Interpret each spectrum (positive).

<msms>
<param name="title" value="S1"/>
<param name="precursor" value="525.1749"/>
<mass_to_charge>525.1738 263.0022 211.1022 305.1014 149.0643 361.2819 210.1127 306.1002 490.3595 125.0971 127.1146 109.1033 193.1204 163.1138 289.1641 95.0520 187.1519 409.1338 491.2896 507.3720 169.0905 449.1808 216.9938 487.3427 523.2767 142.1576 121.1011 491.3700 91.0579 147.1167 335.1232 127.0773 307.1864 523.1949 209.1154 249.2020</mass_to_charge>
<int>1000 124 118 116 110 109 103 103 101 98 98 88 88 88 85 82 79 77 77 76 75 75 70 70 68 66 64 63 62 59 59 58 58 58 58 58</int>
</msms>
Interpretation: Composition C26H30NaO10+; not identified further. This ion alone may not settle the call. RT 5.6 min.

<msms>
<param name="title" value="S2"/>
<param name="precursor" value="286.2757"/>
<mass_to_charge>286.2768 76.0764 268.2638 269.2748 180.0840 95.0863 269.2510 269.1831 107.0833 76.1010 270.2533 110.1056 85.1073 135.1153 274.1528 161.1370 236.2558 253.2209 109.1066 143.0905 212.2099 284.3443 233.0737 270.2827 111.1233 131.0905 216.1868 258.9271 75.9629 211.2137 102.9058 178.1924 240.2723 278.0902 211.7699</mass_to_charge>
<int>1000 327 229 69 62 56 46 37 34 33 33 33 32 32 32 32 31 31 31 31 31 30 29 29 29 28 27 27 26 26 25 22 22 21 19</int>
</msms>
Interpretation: Mass differences fit H2O to 268.2638. Formula candidates: C17H36NO2+, score 0.76. Top candidate: [M+H]+ of C17H35NO2. Under C17H36NO2+: fragments: 268.2638 C17H34NO+, 135.1153 C10H15+, 76.0764 C3H10NO+. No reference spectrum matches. RT 6.3 min.

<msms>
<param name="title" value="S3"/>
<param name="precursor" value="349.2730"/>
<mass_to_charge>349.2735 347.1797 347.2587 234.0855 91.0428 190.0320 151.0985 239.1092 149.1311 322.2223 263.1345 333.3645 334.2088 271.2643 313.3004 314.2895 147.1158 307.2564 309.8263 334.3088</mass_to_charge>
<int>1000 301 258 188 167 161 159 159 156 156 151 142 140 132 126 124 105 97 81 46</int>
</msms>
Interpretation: Fragments with one fitting formula: 149.1311 C11H17+, 147.1158 C11H15+. Formula: undetermined. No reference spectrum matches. RT 7.8 min.

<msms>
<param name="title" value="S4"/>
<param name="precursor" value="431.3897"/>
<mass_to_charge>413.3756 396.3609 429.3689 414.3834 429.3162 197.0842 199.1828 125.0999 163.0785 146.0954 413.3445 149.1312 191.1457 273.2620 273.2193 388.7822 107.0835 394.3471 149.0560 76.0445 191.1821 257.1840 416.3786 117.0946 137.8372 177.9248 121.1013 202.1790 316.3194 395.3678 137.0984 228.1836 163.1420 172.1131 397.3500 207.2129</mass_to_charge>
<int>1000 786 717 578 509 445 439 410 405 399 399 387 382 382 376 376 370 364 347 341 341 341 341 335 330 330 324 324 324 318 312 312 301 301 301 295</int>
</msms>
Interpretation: Composition C29H51O2+; not identified further. Much of the strong signal is not assigned to this ion. RT 8.0 min.

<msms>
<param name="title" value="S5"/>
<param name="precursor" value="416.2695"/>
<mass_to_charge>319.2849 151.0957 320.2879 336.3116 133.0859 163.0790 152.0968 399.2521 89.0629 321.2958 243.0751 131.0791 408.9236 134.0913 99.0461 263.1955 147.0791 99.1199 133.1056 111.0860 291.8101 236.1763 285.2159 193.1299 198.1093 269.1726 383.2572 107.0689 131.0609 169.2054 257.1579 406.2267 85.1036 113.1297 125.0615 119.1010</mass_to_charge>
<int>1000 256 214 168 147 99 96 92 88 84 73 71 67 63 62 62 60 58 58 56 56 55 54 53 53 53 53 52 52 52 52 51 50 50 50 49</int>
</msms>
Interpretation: Likely formula C18H38O7S ([M+NH4]+, ion C18H42NO7S+). A better scan would help confirm this. RT 6.1 min.
Candidates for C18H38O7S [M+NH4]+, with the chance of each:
  2-[2-(2-dodecoxyethoxy)ethoxy]ethyl hydrogen sulfate, CCCCCCCCCCCCOCCOCCOCCOS(=O)(=O)O 44%
  not listed 56%
Peak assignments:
  319.2849 = C18H39O4+ loss of H3NO3S
  269.1726 = C15H25O4+
  163.0790 = C7H15O2S+
  151.0957 = C6H15O4+
  147.0791 = C10H11O+
  133.0859 = C6H13O3+
  107.0689 = C4H11O3+

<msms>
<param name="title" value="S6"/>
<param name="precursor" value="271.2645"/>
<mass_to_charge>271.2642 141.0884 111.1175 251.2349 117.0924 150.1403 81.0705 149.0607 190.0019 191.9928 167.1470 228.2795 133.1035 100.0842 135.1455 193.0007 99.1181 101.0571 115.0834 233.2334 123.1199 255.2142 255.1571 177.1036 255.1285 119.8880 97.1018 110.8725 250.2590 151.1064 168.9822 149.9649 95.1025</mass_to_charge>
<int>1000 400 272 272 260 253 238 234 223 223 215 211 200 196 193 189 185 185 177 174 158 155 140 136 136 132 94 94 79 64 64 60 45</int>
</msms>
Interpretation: Formula: undetermined. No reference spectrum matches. RT 7.9 min.

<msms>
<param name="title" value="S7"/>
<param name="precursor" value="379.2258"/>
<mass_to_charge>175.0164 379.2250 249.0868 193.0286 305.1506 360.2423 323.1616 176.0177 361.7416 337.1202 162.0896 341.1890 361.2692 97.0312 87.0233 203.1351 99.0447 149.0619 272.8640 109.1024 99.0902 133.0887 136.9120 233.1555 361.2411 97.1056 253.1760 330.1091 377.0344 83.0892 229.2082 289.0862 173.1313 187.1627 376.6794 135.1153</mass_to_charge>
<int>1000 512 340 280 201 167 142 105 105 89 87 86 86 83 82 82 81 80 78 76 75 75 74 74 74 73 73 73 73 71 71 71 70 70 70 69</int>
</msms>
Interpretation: Mass differences fit C4H8 to 323.1616. Fragments with one fitting formula: 173.1313 C13H17+. Formula: undetermined. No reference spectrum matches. RT 5.8 min.

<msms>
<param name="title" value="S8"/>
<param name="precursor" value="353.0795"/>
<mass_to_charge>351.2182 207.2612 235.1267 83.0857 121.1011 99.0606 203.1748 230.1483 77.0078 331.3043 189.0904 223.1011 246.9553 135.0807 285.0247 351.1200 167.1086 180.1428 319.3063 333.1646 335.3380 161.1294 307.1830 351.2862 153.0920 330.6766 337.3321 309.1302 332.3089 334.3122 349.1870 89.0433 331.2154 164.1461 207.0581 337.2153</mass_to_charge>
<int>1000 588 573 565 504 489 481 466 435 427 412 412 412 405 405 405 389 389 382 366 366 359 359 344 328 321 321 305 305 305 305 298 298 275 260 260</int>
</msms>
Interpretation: Ion formula probably C18H18KO5+. This ion alone may not settle the call. Much of the strong signal is not assigned to this ion. RT 7.6 min.

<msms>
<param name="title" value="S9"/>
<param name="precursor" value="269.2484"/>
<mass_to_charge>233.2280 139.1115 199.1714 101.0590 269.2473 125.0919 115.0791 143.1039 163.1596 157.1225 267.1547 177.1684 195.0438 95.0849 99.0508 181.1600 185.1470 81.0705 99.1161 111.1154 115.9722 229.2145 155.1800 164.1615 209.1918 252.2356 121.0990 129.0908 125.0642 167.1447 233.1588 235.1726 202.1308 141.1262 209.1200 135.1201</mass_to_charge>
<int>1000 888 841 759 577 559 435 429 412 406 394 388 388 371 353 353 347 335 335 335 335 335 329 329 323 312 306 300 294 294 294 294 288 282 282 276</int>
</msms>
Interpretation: Ion formula probably C17H33O2+. Much of the strong signal is not assigned to this ion. RT 7.5 min.

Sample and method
Source: Homo sapiens
MS platform: maXis
Preparation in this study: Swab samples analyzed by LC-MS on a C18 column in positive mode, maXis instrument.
Method: C18 column, positive mode, maXis
Material: skin swab, eye
Project: Surferbiome London
Keywords: surferbiome, american gut
